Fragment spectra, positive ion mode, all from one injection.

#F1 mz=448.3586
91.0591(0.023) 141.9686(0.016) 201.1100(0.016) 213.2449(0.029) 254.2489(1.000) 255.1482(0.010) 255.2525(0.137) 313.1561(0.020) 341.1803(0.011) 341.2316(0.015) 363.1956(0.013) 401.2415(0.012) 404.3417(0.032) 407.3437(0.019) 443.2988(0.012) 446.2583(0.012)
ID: Ranked ion formulas (unconfirmed): C31H46NO+ 0.57. If right, neutral C31H45NO, [M+H]+. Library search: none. Elutes at 6.1 min.

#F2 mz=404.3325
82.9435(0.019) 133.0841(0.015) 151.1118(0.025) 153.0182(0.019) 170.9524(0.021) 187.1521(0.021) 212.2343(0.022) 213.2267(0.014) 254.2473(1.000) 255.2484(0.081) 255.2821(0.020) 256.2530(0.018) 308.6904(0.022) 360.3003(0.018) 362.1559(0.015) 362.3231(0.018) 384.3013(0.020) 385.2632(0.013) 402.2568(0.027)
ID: Likely formula C22H45NO5 ([M+H]+, ion C22H46NO5+). This scan alone may not settle the call. Elutes at 6.1 min.
Possible structures for C22H45NO5 [M+H]+ (probability): 0.15 CCCCCCCCCCCCCC(=O)NCCOCCOCCOCCO (in silico) | 0.85 other
Fragment ions: 254.2473 C16H32NO+

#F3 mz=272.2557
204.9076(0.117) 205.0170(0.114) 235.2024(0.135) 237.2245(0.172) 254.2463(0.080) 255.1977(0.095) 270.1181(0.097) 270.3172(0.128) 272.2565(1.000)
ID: Ion formula probably C16H34NO2+. This scan alone may not settle the call. Elutes at 6.1 min.

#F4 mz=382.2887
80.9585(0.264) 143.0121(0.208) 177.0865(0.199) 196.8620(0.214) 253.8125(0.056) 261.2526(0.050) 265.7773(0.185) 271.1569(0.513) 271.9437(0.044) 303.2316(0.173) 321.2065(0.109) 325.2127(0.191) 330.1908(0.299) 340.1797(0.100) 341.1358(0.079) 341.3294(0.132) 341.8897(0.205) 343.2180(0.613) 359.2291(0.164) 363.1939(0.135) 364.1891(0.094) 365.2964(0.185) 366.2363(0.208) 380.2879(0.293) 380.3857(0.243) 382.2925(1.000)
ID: Ion formula probably C20H41NNaO4+. This ion alone may not settle the call. Much of the strong signal is not assigned to this ion. Elutes at 6.1 min.

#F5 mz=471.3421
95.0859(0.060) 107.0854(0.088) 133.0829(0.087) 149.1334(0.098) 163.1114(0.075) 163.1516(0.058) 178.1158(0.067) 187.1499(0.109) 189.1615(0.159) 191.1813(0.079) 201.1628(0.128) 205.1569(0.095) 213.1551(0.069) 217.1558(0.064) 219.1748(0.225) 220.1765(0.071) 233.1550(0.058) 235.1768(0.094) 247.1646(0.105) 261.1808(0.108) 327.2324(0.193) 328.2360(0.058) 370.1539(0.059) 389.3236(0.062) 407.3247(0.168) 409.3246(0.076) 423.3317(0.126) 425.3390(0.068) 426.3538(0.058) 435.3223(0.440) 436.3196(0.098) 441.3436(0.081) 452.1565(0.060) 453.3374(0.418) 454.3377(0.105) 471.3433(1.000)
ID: Ion formula probably C30H47O4+. Elutes at 6.1 min.
Fragment ions: 95.0859 C7H11+ | 107.0854 C8H11+ | 149.1334 C11H17+ | 163.1114 C11H15O+ | 187.1499 C14H19+ | 189.1615 C14H21+ | 191.1813 C14H23+ | 201.1628 C15H21+ | 205.1569 C14H21O+ | 219.1748 C15H23O+ | 233.1550 C15H21O2+ | 327.2324 C22H31O2+ | 389.3236 C29H41+ loss of CH6O4 | 425.3390 C29H45O2+ loss of CH2O2 | 435.3223 C30H43O2+ loss of 2 H2O | 453.3374 C30H45O3+ loss of H2O | 471.3433 precursor

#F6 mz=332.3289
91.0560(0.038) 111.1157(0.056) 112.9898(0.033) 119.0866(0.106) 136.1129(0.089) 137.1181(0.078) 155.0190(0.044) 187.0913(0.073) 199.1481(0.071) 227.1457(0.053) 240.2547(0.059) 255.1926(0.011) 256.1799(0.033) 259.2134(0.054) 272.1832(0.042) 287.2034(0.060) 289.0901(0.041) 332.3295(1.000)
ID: The ion is C23H42N+. This scan alone may not settle the call. Elutes at 6.2 min.

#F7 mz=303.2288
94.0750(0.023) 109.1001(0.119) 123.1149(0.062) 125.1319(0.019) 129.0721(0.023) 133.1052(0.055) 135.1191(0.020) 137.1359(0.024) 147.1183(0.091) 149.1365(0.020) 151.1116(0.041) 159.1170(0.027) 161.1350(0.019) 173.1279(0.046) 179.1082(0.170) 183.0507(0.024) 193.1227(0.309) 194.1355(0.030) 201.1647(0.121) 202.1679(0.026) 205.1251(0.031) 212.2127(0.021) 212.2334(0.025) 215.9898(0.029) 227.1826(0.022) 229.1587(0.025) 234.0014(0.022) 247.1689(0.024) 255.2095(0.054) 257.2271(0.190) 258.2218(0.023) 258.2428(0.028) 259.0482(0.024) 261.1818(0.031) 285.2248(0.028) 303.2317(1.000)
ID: Ion formula probably C20H31O2+. Elutes at 6.2 min.
Fragment ions: 109.1001 C8H13+ | 123.1149 C9H15+ | 125.1319 C9H17+ | 147.1183 C11H15+ | 151.1116 C10H15O+ | 159.1170 C12H15+ | 179.1082 C11H15O2+ | 193.1227 C12H17O2+ | 201.1647 C15H21+ | 229.1587 C16H21O+ loss of C4H10O | 247.1689 C16H23O2+ loss of C4H8 | 255.2095 C19H27+ loss of CH4O2 | 257.2271 C19H29+ loss of CH2O2 | 261.1818 C17H25O2+ loss of C3H6 | 303.2317 precursor

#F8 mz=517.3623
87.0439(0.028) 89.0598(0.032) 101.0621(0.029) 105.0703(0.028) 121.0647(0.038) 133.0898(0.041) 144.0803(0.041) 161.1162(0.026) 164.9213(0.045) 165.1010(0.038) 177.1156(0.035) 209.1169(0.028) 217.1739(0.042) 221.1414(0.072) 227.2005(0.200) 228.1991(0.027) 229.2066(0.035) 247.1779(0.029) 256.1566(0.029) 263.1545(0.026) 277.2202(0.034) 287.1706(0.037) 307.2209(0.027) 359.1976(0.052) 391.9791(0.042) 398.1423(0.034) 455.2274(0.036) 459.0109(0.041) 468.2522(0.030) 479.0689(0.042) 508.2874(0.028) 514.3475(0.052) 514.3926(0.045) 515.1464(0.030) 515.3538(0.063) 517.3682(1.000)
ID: Low-mass fragments fit 89.0598 C4H9O2+, 87.0439 C4H7O2+. Often a marker: 89.0598 (polyethylene glycol unit); isomers are possible. No confident formula. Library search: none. Elutes at 6.2 min.

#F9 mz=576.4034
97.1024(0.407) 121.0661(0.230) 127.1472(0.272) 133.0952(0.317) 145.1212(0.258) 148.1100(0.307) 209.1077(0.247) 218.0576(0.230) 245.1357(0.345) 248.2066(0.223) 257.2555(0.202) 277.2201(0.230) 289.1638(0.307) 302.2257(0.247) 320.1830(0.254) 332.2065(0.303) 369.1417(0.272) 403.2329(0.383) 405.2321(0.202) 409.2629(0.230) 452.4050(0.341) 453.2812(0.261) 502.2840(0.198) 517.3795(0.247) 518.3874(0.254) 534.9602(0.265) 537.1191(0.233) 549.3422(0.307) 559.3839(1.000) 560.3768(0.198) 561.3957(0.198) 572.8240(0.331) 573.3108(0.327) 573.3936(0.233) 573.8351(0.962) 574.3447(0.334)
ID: Low-mass fragments fit 133.0952 C5H13N2O2+, 127.1472 C9H19+, 97.1024 C7H13+. No confident formula. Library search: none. Elutes at 6.3 min.

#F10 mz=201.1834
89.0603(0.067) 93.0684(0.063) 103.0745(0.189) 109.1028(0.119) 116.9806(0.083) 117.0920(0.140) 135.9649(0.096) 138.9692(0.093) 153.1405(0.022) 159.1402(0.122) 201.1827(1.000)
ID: Likely formula C12H24O2 ([M+H]+, ion C12H25O2+). Elutes at 6.3 min.
Fragment ions: 93.0684 C7H9+ | 103.0745 C5H11O2+ loss of C7H14 | 109.1028 C8H13+ loss of C4H12O2 | 117.0920 C6H13O2+ loss of C6H12 | 201.1827 precursor

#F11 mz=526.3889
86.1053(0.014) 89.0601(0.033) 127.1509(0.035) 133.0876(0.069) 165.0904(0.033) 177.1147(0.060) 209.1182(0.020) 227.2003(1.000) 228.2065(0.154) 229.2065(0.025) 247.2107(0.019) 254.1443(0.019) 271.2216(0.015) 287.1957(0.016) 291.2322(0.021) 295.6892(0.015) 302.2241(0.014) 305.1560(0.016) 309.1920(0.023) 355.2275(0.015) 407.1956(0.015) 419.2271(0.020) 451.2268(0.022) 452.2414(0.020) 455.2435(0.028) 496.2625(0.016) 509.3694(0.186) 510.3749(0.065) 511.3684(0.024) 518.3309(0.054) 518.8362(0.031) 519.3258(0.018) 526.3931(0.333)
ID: Tentatively CCCCCCCCCCCC(=O)OCCOCCOCCOCCOCCOCCOCCO or a related isomer (C26H52O9, [M+NH4]+). This scan alone may not settle the call. Elutes at 6.4 min.
Possible structures for C26H52O9 [M+NH4]+ (probability): 0.62 CCCCCCCCCCCC(=O)OCCOCCOCCOCCOCCOCCOCCO | 0.38 other
Fragment ions: 227.2003 C14H27O2+ | 509.3694 C26H53O9+ loss of NH3 | 526.3931 precursor

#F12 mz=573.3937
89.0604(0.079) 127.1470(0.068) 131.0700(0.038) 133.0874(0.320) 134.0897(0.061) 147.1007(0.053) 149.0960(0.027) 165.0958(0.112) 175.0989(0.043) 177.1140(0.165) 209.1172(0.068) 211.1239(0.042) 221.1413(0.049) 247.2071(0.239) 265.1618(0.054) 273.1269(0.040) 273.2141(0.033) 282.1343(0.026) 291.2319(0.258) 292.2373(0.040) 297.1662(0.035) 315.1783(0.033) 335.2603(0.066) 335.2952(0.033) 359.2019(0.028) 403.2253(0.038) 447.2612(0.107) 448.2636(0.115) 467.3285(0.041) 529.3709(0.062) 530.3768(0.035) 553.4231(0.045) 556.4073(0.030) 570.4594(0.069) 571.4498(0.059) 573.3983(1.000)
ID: Ion formula probably C31H57O9+. This scan alone may not settle the call. Elutes at 6.5 min.
Possible structures for C31H56O9 [M+H]+ (probability): 0.11 CCCCCCC(C)(C)c1ccc(OCCOCCOCCOCCOCCOCCOCCOCCO)cc1 | 0.09 CCCCCCCCCc1ccc(OCCOCCOCCOCCOCCOCCOCCOCCO)cc1 | 0.80 other
Fragment ions: 127.1470 C9H19+ | 131.0700 C6H11O3+ | 147.1007 C7H15O3+ | 149.0960 C10H13O+ | 209.1172 C12H17O3+ | 247.2071 C17H27O+ | 265.1618 C12H25O6+ | 273.1269 C20H17O+ | 291.2319 C19H31O2+ | 315.1783 C16H27O6+ | 335.2603 C21H35O3+ | 335.2952 C22H39O2+ | 359.2019 C18H31O7+ | 447.2612 C22H39O9+ | 529.3709 C29H53O8+ loss of C2H4O | 573.3983 precursor

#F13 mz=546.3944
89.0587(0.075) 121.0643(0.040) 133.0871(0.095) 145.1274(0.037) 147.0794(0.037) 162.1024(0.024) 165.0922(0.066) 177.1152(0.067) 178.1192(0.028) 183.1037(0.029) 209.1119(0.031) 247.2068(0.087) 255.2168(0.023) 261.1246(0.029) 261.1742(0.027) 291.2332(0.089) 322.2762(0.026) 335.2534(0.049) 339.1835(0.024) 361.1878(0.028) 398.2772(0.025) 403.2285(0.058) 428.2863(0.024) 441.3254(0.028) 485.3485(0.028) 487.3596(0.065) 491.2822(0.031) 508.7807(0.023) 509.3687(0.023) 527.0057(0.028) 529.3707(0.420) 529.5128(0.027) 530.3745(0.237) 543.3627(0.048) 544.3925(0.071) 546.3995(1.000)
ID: Likely formula C29H52O8 ([M+NH4]+, ion C29H56NO8+). This scan alone may not settle the call. Elutes at 6.5 min.
Possible structures for C29H52O8 [M+NH4]+ (probability): 0.37 CCCCCCC(C)(C)c1ccc(OCCOCCOCCOCCOCCOCCOCCO)cc1 | 0.08 CCCCCCCCCc1ccc(OCCOCCOCCOCCOCCOCCOCCO)cc1 | 0.03 CCCCCC(C)(CC)c1ccc(OCCOCCOCCOCCOCCOCCOCCO)cc1 | 0.52 other
Fragment ions: 121.0643 C8H9O+ | 147.0794 C10H11O+ | 165.0922 C10H13O2+ | 247.2068 C17H27O+ | 261.1246 C19H17O+ | 291.2332 C19H31O2+ | 322.2762 C20H36NO2+ | 361.1878 C17H29O8+ | 398.2772 C18H40NO8+ | 403.2285 C20H35O8+ | 485.3485 C27H49O7+ loss of C2H7NO | 487.3596 C27H51O7+ loss of C2H5NO | 529.3707 C29H53O8+ loss of NH3

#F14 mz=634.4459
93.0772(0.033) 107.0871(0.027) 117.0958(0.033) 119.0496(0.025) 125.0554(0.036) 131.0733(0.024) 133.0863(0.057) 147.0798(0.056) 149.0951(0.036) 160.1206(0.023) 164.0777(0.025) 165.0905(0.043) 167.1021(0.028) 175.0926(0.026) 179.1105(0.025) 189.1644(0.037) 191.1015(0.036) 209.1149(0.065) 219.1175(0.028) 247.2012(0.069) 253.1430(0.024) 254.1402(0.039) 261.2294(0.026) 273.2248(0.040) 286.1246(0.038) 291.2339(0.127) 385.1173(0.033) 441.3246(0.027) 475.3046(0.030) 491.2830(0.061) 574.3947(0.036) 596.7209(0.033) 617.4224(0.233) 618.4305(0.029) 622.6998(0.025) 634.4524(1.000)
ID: [M+NH4]+ of C33H60O10; best candidate, uncertain: Nonoxynol-9, CCCCCCCCCc1ccc(OCCOCCOCCOCCOCCOCCOCCOCCOCCO)cc1. This scan alone may not settle the call. Elutes at 6.6 min.
Possible structures for C33H60O10 [M+NH4]+ (probability): 0.54 Nonoxynol-9, CCCCCCCCCc1ccc(OCCOCCOCCOCCOCCOCCOCCOCCOCCO)cc1 | 0.46 other
Fragment ions: 107.0871 C8H11+ | 119.0496 C8H7O+ | 133.0863 C6H13O3+ | 147.0798 C10H11O+ | 149.0951 C10H13O+ | 165.0905 C10H13O2+ | 189.1644 C14H21+ | 209.1149 C12H17O3+ | 219.1175 C17H15+ | 253.1430 C14H21O4+ | 254.1402 C13H20NO4+ | 291.2339 C19H31O2+ | 441.3246 C25H45O6+ | 491.2830 C24H43O10+ | 574.3947 C30H56NO9+ loss of C3H8O | 617.4224 C33H61O10+ loss of NH3 | 634.4524 precursor

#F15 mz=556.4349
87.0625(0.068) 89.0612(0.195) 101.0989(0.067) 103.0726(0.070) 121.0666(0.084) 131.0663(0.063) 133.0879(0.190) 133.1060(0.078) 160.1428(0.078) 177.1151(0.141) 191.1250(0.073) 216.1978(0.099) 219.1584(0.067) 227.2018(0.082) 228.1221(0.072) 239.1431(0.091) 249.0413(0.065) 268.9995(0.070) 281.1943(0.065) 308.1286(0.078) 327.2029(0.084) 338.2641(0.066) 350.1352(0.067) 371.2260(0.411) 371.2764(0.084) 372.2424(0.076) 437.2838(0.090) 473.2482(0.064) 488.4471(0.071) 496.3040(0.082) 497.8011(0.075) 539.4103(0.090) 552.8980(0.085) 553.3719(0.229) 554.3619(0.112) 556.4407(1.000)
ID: Ion formula probably C28H62NO9+. This scan alone may not settle the call. Elutes at 6.6 min.

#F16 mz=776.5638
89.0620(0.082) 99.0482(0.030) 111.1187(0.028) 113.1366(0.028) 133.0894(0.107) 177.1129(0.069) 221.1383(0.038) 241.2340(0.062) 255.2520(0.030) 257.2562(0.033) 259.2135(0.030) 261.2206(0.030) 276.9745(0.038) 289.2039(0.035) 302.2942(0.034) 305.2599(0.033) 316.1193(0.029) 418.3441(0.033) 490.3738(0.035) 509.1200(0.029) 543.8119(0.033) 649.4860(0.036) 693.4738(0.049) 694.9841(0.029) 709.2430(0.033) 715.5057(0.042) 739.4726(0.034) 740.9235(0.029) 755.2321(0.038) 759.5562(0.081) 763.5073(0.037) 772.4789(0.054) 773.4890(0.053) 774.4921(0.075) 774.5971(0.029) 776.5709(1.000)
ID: Ion formula probably C38H82NO14+. This scan alone may not settle the call. Elutes at 6.6 min.

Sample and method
Organism: Homo sapiens
MS platform: maXis
Preparation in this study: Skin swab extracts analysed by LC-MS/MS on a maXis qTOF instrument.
Material: skin swab extract
Project: skin swabs
Keywords: skin swabs, lesions
Accession: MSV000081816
